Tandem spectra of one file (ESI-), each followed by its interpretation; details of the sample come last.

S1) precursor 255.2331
59.0135: 100% <C2H3O2->; 156.9901: 5%; 255.2327: 94% <precursor>
ID: Composition C16H31O2-; not identified further. This scan alone may not settle the call. It comes off at 637 s. Collision energy 35.
Chance of each structure for C16H32O2 [M-H]-: Tetradecyl acetate, CCCCCCCCCCCCCCOC(C)=O (13%); tetradecan-2-yl acetate, CCCCCCCCCCCCC(C)OC(C)=O (4%); tetradecan-6-yl acetate, CCCCCCCCC(CCCCC)OC(C)=O (3%); tetradecan-7-yl acetate, CCCCCCCC(CCCCCC)OC(C)=O (3%); other (77%)

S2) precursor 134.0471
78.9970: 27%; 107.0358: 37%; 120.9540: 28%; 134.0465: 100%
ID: Composition C5H4N5-; not identified further. This scan alone may not settle the call. It comes off at 630 s. Collision energy 35.

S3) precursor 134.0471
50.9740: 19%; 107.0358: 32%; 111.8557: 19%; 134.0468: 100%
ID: Tentative composition C5H4N5-. It comes off at 624 s. Collision energy 35.

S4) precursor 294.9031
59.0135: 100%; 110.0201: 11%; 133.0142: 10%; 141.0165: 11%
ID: Likely salt cluster ion: C4H6O8ClK2-. This scan alone may not settle the call. It comes off at 625 s. Collision energy 35.

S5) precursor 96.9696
60.9928: 100% <CHO3- loss of HCl>; 64.0828: 7%; 78.9587: 85% <CClO2- loss of H2O>; 91.1032: 6%; 95.1259: 7%
ID: Likely formula CH3ClO3 ([M-H]-, ion CH2ClO3-). This scan alone may not settle the call. It comes off at 638 s. Collision energy 35.
Chance of each structure: chloromethanetriol, OC(O)(O)Cl as [M-H]- (25%); Carbonic acid, O=C(O)O as [M+Cl]- (4%); other (71%)

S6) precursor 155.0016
59.0135: 100% <C2H3O2- loss of CH4O3S>
ID: Tentative composition C3H7O5S-. The call may need more than this one scan. It comes off at 633 s. Collision energy 35.
Chance of each structure for C3H8O5S [M-H]-: LLQ, O=S(=O)(O)CC(O)CO (45%); 2,2-dihydroxypropane-1-sulfonic acid, CC(O)(O)CS(=O)(=O)O (3%); other (52%)

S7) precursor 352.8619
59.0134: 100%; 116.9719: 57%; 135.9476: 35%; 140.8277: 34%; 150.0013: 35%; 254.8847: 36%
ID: Reads as inorganic or metal-containing ion. It comes off at 627 s. Collision energy 35.

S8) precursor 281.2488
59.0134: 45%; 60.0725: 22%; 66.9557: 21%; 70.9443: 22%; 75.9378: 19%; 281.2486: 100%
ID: Tentative composition C18H33O2-. It comes off at 636 s. Collision energy 35.

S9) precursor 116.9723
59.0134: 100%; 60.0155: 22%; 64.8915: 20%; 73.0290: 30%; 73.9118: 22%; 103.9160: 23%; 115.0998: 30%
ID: Not annotated. It comes off at 628 s. Collision energy 35.

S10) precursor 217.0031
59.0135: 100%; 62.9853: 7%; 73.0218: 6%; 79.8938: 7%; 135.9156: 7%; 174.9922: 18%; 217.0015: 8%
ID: Candidate ion formulas, none certain: C4H11O6P2- 0.11. Losses from the precursor: C2H2O to 174.9922. It comes off at 624 s. Collision energy 35.

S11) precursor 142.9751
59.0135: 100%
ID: Tentative composition C2H4ClO5-. This ion alone may not settle the call. The spectrum may be mixed. It comes off at 633 s. Collision energy 35.

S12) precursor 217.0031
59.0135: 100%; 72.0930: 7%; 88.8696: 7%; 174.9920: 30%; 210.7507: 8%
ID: Candidate ion formulas, none certain: C4H11O6P2- 0.16. Losses from the precursor: C2H2O to 174.9920. It comes off at 634 s. Collision energy 35.

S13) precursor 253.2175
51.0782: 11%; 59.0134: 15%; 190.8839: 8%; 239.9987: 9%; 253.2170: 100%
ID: Composition C16H29O2-; not identified further. This scan alone may not settle the call. It comes off at 638 s. Collision energy 35.

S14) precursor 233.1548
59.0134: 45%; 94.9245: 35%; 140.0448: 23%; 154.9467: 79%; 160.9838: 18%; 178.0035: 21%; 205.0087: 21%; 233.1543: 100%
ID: Tentative composition C15H21O2-. This scan alone may not settle the call. Much of the strong signal is not assigned to this ion. It comes off at 632 s. Collision energy 35.

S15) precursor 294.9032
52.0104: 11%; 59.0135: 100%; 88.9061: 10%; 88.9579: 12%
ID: Likely salt cluster ion: C4H6O8ClK2-. This scan alone may not settle the call. It comes off at 635 s. Collision energy 35.

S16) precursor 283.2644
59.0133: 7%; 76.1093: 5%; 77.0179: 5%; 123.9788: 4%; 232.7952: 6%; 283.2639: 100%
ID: Likely formula C18H36O2 ([M-H]-, ion C18H35O2-). It comes off at 639 s. Collision energy 35.

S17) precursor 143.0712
59.0135: 100% <C2H3O2- loss of C5H8O>; 99.0059: 4%
ID: Likely formula C7H12O3 ([M-H]-, ion C7H11O3-). The spectrum may be mixed. It comes off at 627 s. Collision energy 35.

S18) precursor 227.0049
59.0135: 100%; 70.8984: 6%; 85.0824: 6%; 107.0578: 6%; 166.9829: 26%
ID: Candidate ion formulas, none certain: C8H8N2O2PS- 0.19. The spectrum may be mixed. It comes off at 637 s. Collision energy 35.

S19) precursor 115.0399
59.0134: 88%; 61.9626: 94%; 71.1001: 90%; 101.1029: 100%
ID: Composition C5H7O3-; not identified further. This scan alone may not settle the call. Much of the strong signal is not assigned to this ion. The spectrum may be mixed. It comes off at 635 s. Collision energy 35.

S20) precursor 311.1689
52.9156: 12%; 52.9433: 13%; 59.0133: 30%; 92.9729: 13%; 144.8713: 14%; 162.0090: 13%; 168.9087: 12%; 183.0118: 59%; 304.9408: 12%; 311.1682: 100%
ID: Tentative composition C17H27O3S-. This scan alone may not settle the call. It comes off at 630 s. Collision energy 35.

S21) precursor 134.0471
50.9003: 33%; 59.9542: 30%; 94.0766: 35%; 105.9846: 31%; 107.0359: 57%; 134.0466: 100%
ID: Composition C5H4N5-; not identified further. This scan alone may not settle the call. It comes off at 635 s. Collision energy 35.

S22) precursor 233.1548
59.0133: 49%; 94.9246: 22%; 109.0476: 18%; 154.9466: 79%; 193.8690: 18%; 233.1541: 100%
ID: Tentative composition C15H21O2-. It comes off at 627 s. Collision energy 35.

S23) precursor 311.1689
59.0134: 31% <C2H3O2->; 68.0679: 12%; 162.1709: 12%; 183.0114: 44% <C8H7O3S->; 311.1679: 100% <precursor>
ID: Likely formula C17H28O3S ([M-H]-, ion C17H27O3S-). This scan alone may not settle the call. It comes off at 635 s. Collision energy 35.
Chance of each structure for C17H28O3S [M-H]-: 4-undecan-3-ylbenzenesulfonic acid, CCCCCCCCC(CC)c1ccc(S(=O)(=O)O)cc1 (5%); C11-LAS, CCCCCCC(CCCC)c1ccc(S(=O)(=O)O)cc1 (5%); 4-undecan-4-ylbenzenesulfonic acid, CCCCCCCC(CCC)c1ccc(S(=O)(=O)O)cc1 (in silico) (3%); 4-undecylbenzenesulfonic acid, CCCCCCCCCCCc1ccc(S(=O)(=O)O)cc1 (3%); other (84%)

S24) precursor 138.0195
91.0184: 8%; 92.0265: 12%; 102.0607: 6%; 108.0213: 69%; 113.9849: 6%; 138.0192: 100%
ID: Likely formula C6H5NO3 ([M-H]-, ion C6H4NO3-). It comes off at 631 s. Collision energy 35.

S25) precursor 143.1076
59.0135: 100% <C2H3O2- loss of C6H12>; 99.0059: 6%; 143.1073: 33% <precursor>
ID: Likely formula C8H16O2 ([M-H]-, ion C8H15O2-). It comes off at 631 s. Collision energy 35.
Chance of each structure for C8H16O2 [M-H]-: octanoate, CCCCCCCC(=O)O (33%); Hexyl acetate, CCCCCCOC(C)=O (4%); other (63%)

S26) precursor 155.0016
59.0135: 100% <C2H3O2- loss of CH4O3S>
ID: Tentative composition C3H7O5S-. The call may need more than this one scan. It comes off at 639 s. Collision energy 35.
Chance of each structure for C3H8O5S [M-H]-: LLQ, O=S(=O)(O)CC(O)CO (39%); other (61%)

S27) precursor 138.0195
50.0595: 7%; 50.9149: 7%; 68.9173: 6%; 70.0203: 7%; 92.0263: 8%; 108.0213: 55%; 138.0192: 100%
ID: [M-H]- of C6H5NO3; best candidate, uncertain: 4-Nitrophenol, O=[N+]([O-])c1ccc(O)cc1. It comes off at 626 s. Collision energy 35.

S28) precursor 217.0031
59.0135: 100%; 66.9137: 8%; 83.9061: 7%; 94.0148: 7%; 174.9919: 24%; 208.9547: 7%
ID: Losses from the precursor: C2H2O to 174.9919. It comes off at 629 s. Collision energy 35.

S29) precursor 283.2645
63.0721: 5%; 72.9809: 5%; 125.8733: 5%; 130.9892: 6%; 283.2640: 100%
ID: Tentative composition C18H35O2-. It comes off at 628 s. Collision energy 35.

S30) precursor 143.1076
59.0135: 100% <C2H3O2- loss of C6H12>; 143.1074: 25% <precursor>
ID: Likely formula C8H16O2 ([M-H]-, ion C8H15O2-). It comes off at 636 s. Collision energy 35.
Chance of each structure for C8H16O2 [M-H]-: octanoate, CCCCCCCC(=O)O (27%); Hexyl acetate, CCCCCCOC(C)=O (6%); other (67%)

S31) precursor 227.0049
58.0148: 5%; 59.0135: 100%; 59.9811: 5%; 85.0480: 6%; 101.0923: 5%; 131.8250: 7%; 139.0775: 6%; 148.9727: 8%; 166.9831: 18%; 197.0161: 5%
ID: No annotation. The spectrum may be mixed. It comes off at 631 s. Collision energy 35.

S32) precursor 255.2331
59.0135: 88% <C2H3O2->; 156.9902: 7%; 255.2326: 100% <precursor>
ID: Likely formula C16H32O2 ([M-H]-, ion C16H31O2-). It comes off at 633 s. Collision energy 35.
Chance of each structure for C16H32O2 [M-H]-: Palmitic acid, CCCCCCCCCCCCCCCC(=O)O (35%); Tetradecyl acetate, CCCCCCCCCCCCCCOC(C)=O (11%); other (54%)

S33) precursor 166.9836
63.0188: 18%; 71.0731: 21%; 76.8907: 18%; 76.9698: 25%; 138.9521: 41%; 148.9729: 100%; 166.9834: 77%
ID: Reads as inorganic or metal-containing ion. It comes off at 629 s. Collision energy 35.

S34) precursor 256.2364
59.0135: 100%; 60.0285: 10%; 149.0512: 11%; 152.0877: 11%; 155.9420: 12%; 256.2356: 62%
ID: Likely formula C16H32O2 ([M-H]-, ion C16H31O2-). What was isolated is the M+1 isotope of that ion. It comes off at 629 s. Collision energy 35.

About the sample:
Species: Vibrio cholerae
Mass spectrometer: Thermo Fusion Orbitrap
Method: hilic neg
Strain: N16961 background
Material: bacterial cells
This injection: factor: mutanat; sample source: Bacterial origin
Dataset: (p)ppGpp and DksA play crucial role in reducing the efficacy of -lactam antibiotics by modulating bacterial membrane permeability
